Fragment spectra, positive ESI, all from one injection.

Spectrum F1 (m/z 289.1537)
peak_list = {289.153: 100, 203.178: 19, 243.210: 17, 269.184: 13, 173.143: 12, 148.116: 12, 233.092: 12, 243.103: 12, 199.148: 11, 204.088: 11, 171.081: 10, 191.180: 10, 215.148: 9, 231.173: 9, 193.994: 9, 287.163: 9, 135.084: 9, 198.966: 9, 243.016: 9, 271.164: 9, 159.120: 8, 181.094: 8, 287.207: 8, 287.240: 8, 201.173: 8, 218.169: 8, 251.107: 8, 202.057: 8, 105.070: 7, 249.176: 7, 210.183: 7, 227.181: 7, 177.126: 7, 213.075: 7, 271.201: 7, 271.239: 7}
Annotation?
Tentative composition C12H27NaO4P+. A better scan would help confirm this. Observed at 533 s.

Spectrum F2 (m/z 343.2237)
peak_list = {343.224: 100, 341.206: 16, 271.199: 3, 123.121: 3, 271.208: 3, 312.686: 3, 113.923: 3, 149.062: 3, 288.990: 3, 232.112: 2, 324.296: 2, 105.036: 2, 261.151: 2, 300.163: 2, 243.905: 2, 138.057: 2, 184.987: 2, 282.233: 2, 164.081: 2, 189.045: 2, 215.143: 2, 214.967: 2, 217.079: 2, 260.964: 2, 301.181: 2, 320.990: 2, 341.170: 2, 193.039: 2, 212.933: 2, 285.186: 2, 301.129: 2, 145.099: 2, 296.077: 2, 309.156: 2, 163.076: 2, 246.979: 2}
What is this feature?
Tentative composition C20H32NaO3+. Another ion of the same compound would help confirm this. Observed at 538 s.

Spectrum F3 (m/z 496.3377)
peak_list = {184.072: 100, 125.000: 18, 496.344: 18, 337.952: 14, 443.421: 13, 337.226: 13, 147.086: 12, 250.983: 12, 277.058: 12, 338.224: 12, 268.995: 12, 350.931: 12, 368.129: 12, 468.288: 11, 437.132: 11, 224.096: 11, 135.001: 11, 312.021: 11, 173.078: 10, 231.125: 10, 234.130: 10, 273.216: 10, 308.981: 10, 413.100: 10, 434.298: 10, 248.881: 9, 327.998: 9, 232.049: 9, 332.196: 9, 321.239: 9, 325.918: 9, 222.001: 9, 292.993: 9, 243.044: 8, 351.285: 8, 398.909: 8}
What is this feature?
The ion is C24H51NO7P+. A better scan would help confirm this. Observed at 538 s.

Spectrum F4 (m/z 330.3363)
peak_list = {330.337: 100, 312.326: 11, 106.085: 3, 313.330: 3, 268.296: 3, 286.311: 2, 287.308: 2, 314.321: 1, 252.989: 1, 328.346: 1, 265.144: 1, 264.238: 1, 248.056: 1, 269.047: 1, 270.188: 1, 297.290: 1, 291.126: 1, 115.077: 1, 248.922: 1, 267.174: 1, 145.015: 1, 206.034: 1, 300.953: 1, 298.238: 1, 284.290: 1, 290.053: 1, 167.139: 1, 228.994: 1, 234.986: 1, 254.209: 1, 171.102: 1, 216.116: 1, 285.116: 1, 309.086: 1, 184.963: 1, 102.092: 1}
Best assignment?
Tentative composition C20H44NO2+. Confidence 0.69. Observed at 543 s.
Annotated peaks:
102.092 C5H12NO+
106.085 C4H12NO2+
286.311 C18H40NO+ (C2H4O lost)
312.326 C20H42NO+ (H2O lost)
330.337 C20H44NO2+ precursor

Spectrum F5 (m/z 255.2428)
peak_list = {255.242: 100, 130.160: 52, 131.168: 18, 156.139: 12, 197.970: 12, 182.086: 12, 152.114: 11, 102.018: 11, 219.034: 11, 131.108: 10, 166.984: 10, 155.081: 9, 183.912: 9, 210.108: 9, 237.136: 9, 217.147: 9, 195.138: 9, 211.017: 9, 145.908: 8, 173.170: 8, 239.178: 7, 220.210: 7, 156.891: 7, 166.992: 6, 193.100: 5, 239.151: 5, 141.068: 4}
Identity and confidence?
Low-mass fragments fit 130.160 C8H20N+. Observed at 545 s.

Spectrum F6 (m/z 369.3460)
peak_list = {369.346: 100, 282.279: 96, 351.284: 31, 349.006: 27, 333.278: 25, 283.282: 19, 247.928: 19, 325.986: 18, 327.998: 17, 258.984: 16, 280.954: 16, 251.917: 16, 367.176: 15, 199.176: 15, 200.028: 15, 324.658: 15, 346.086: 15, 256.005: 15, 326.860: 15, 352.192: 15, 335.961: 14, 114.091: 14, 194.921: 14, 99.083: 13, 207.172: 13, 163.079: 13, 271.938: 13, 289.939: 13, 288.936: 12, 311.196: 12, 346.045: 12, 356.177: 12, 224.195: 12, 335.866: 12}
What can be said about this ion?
Tentative composition C22H45N2O2+. A better scan would help confirm this. Some main peaks are unassigned, so the spectrum may be mixed. Observed at 548 s.

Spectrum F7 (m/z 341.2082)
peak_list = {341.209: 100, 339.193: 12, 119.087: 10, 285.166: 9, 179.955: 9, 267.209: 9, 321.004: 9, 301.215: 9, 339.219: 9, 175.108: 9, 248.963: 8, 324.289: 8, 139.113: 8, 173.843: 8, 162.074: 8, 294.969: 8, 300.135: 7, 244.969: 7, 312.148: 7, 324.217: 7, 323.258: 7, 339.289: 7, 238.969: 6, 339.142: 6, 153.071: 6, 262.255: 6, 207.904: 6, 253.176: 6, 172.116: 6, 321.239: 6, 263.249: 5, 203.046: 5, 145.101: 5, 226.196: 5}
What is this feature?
Tentative composition C22H29O3+. A better scan would help confirm this. Observed at 550 s.

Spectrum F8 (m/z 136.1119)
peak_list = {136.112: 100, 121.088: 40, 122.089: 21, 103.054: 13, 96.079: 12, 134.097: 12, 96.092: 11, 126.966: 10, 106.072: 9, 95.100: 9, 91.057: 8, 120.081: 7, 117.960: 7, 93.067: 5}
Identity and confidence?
The ion is C9H14N+. Observed at 554 s.

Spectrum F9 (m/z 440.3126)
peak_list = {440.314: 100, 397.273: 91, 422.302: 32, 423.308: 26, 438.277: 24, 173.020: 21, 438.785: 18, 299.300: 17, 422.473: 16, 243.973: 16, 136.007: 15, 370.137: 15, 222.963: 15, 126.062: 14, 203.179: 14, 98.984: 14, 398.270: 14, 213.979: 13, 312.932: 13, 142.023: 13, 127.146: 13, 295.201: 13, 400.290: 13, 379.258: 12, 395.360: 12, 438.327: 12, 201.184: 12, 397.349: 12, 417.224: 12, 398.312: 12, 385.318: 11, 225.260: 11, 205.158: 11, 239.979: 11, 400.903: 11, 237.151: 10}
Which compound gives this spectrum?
Mass differences fit H2O to 422.302. Candidate ion formulas, none certain: C21H47NO6P+ 0.62. Top candidate: [M+H]+ of C21H46NO6P. If C21H47NO6P+: fragments: 422.302 C21H45NO5P+, 398.270 C18H41NO6P+, 397.273 C19H42O6P+, 379.258 C19H40O5P+, 295.201 C14H32O4P+, 225.260 C16H33+, 205.158 C14H21O+, 203.179 C15H23+, 201.184 C12H25O2+, 173.020 C3H10O6P+, 98.984 H4O4P+. Observed at 558 s.

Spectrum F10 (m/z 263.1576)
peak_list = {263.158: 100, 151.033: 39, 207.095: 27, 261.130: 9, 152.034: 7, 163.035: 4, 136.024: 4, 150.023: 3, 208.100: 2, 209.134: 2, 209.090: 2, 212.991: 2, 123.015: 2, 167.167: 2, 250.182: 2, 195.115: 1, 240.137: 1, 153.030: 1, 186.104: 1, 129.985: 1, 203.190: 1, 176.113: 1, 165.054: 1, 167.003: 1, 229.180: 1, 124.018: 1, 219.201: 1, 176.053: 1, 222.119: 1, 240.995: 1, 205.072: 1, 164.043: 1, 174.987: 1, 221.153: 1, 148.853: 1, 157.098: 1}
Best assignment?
Likely formula C15H22N2S ([M+H]+, ion C15H23N2S+). Confidence 0.82. Observed at 559 s.
Structure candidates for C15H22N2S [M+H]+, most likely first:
N,N-dibutyl-1,3-benzothiazol-2-amine, CCCCN(CCCC)c1nc2ccccc2s1: 0.51
N,N-bis(2-methylpropyl)-1,3-benzothiazol-2-amine, CC(C)CN(CC(C)C)c1nc2ccccc2s1: 0.04
none of these: 0.45
Annotated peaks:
151.033 C7H7N2S+
207.095 C11H15N2S+ (C4H8 lost)
209.134 C13H21S+ (C2H2N2 lost)
263.158 C15H23N2S+ precursor

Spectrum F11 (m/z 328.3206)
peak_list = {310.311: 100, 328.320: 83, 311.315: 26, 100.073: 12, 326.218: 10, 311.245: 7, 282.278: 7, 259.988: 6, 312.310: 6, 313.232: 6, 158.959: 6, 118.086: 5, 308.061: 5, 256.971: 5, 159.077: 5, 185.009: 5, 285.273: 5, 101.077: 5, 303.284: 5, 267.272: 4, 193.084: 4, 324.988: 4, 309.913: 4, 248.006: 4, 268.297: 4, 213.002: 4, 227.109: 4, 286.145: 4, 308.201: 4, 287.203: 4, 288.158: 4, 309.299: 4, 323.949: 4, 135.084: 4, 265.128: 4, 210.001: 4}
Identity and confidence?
Likely formula C20H41NO2 ([M+H]+, ion C20H42NO2+). Confidence 0.83. Observed at 559 s.
Annotated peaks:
118.086 C5H12NO2+
268.297 C18H38N+ (C2H4O2 lost)
282.278 C18H36NO+ (C2H6O lost)
310.311 C20H40NO+ (H2O lost)
328.320 C20H42NO2+ precursor

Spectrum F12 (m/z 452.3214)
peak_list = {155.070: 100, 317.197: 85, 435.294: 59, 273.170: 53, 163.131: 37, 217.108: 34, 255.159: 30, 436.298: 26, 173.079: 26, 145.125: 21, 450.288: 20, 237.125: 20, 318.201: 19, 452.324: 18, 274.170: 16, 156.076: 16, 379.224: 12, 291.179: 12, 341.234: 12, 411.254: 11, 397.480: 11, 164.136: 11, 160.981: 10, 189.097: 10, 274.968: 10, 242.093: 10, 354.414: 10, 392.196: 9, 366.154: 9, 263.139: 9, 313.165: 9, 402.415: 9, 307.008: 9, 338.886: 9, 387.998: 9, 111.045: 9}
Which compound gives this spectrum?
Tentative composition C22H46NO8+. Another ion of the same compound would help confirm this. Confidence 0.81. Observed at 560 s.
Annotated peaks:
111.045 C6H7O2+
155.070 C8H11O3+
163.131 C8H19O3+
173.079 C8H13O4+
217.108 C10H17O5+
237.125 C17H17O+
291.179 C14H27O6+
341.234 C19H33O5+
435.294 C22H43O8+ (NH3 lost)
452.324 C22H46NO8+ precursor

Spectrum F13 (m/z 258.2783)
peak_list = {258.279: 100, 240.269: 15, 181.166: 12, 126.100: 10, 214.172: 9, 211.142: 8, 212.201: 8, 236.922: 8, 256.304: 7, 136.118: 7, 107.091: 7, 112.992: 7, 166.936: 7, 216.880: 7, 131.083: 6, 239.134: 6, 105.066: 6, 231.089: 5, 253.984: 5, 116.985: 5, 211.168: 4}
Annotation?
Tentative composition C16H36NO+. A better scan would help confirm this. Observed at 562 s.

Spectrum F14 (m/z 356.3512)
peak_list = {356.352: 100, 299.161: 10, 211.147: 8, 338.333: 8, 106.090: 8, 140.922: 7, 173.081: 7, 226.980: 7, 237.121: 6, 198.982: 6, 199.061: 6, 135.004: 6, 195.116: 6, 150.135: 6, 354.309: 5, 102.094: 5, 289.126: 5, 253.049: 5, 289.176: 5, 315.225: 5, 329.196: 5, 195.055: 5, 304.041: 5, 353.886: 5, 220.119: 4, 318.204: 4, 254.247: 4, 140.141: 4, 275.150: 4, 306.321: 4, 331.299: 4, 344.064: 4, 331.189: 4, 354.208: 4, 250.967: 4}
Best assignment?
Tentative composition C22H46NO2+. A better scan would help confirm this. Observed at 562 s.

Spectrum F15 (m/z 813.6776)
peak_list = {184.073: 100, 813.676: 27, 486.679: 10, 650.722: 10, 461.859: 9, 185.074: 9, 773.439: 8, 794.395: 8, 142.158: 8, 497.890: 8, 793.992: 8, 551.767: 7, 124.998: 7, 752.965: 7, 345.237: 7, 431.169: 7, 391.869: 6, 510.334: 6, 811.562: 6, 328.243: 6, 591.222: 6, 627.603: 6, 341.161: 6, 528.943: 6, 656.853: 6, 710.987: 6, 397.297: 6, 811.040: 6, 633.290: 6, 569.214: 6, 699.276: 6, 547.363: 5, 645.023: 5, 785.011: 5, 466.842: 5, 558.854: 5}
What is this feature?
Tentatively the lipid SM 42:2;O2 (C47H93N2O6P, [M+H]+). A better scan would help confirm this. Confidence 0.64. Observed at 564 s.
Annotated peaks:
142.158 C9H20N+
184.073 C5H15NO4P+
650.722 C44H92NO+
813.676 C47H94N2O6P+ precursor

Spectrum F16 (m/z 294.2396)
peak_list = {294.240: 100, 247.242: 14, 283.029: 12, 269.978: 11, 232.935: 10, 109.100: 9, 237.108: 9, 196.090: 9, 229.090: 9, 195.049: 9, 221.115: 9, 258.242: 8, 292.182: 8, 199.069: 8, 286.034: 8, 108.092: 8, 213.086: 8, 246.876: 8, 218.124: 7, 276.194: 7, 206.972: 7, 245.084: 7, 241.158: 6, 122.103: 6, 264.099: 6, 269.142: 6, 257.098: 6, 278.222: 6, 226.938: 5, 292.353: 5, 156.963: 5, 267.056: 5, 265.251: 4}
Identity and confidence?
Tentative composition C16H33NNaO2+. Another ion of the same compound would help confirm this. Observed at 564 s.

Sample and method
Species: Streptococcus pneumoniae
MS platform: maXis
Material: biofilm extract
Title: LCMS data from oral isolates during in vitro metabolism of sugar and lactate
Tags: oral bacteria
Accession: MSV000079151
